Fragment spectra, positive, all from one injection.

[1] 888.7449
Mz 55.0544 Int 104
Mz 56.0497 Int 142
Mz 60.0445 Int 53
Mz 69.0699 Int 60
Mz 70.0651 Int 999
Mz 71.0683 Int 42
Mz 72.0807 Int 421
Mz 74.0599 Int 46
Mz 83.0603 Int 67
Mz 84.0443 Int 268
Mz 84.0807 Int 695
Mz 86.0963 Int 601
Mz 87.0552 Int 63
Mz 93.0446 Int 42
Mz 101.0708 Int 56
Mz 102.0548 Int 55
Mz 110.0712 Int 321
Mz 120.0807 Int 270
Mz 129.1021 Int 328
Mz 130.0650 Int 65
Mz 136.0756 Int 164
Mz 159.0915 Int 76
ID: Small ions: 110.0712 C5H8N3+, 86.0963 C5H12N+, 84.0807 C5H10N+, 72.0807 C4H10N+, 70.0651 C4H8N+. It comes off at 4.9 min.

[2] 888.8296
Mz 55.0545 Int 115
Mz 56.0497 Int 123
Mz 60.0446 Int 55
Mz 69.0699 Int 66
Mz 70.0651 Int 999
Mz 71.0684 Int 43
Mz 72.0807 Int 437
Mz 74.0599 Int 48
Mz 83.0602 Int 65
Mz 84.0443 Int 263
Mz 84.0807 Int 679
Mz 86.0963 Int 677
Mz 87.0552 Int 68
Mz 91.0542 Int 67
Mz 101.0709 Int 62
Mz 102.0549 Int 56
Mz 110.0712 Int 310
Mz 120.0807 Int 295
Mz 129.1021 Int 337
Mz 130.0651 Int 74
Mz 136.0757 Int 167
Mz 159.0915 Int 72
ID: Small ions: 110.0712 C5H8N3+, 86.0963 C5H12N+, 84.0807 C5H10N+, 72.0807 C4H10N+, 70.0651 C4H8N+. It comes off at 4.9 min.

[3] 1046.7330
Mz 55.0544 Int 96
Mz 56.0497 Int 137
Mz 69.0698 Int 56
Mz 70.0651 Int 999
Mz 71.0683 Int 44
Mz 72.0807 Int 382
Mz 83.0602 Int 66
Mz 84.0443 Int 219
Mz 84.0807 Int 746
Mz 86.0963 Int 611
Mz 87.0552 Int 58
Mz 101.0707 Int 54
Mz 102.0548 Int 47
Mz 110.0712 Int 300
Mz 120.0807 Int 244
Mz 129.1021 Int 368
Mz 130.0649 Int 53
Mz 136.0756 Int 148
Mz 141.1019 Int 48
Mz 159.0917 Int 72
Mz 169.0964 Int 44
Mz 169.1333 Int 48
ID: Small ions: 110.0712 C5H8N3+, 86.0963 C5H12N+, 84.0807 C5H10N+, 72.0807 C4H10N+, 70.0651 C4H8N+. It comes off at 4.9 min.

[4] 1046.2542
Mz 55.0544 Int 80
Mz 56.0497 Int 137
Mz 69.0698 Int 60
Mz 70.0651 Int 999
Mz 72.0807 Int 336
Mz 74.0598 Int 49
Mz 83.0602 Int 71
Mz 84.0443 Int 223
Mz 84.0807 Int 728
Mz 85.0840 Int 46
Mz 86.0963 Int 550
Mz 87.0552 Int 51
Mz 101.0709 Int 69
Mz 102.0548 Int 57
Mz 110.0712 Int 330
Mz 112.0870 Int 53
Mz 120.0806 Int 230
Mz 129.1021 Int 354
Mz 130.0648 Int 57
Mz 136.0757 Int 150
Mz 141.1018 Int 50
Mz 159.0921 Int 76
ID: Small ions: 110.0712 C5H8N3+, 86.0963 C5H12N+, 84.0807 C5H10N+, 72.0807 C4H10N+, 70.0651 C4H8N+. It comes off at 4.9 min.

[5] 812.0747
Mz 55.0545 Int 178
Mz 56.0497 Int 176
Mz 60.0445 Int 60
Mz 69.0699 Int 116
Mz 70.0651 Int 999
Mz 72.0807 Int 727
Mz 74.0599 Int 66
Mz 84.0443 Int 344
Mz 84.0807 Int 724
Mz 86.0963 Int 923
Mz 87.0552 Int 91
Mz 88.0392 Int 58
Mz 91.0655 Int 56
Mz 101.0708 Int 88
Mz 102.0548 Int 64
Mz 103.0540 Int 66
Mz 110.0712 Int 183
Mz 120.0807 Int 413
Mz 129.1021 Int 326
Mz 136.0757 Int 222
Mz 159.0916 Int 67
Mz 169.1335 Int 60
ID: Small ions: 86.0963 C5H12N+, 84.0807 C5H10N+, 84.0443 C4H6NO+, 72.0807 C4H10N+, 70.0651 C4H8N+. It comes off at 4.9 min.

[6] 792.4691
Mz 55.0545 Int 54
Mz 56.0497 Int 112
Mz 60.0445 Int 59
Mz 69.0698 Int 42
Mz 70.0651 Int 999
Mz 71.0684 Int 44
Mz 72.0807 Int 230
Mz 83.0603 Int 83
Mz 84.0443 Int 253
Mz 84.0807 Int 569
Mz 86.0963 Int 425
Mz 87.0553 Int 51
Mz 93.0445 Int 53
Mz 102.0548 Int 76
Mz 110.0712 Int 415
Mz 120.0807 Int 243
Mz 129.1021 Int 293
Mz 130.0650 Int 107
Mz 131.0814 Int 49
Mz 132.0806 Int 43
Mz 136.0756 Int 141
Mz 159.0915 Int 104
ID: Small ions: 110.0712 C5H8N3+, 86.0963 C5H12N+, 84.0807 C5H10N+, 84.0443 C4H6NO+, 70.0651 C4H8N+. It comes off at 4.9 min.

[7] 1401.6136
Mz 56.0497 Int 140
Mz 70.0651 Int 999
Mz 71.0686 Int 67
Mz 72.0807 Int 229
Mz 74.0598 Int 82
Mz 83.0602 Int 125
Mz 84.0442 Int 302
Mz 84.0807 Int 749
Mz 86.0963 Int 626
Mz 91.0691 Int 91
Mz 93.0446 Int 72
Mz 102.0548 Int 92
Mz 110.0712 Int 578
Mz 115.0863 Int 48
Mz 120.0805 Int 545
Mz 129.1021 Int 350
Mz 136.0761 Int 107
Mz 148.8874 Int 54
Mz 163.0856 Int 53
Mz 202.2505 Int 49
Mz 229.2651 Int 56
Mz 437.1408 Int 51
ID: Small ions: 110.0712 C5H8N3+, 86.0963 C5H12N+, 84.0807 C5H10N+, 84.0442 C4H6NO+, 70.0651 C4H8N+. It comes off at 4.9 min.

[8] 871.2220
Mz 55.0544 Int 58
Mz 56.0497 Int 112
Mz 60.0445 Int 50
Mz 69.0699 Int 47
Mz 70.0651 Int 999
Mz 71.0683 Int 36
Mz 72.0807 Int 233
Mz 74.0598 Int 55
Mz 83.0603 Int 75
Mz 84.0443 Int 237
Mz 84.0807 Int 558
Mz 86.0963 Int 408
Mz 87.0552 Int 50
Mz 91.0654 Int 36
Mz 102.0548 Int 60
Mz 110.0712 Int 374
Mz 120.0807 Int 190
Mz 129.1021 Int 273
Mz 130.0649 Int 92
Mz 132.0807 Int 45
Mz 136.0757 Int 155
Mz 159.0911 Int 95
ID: Small ions: 110.0712 C5H8N3+, 86.0963 C5H12N+, 84.0807 C5H10N+, 84.0443 C4H6NO+, 70.0651 C4H8N+. It comes off at 4.9 min.

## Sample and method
Organism: Mus musculus
Acquired on: Q Exactive
Preparation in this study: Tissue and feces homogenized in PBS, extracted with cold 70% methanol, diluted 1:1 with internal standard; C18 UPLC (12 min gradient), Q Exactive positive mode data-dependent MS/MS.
Extract: 70% methanol
Material: liver
Genotype: wild type
Data set: BAAT knockout mouse metabolome
Keywords: Mouse, bile acid, BAAT
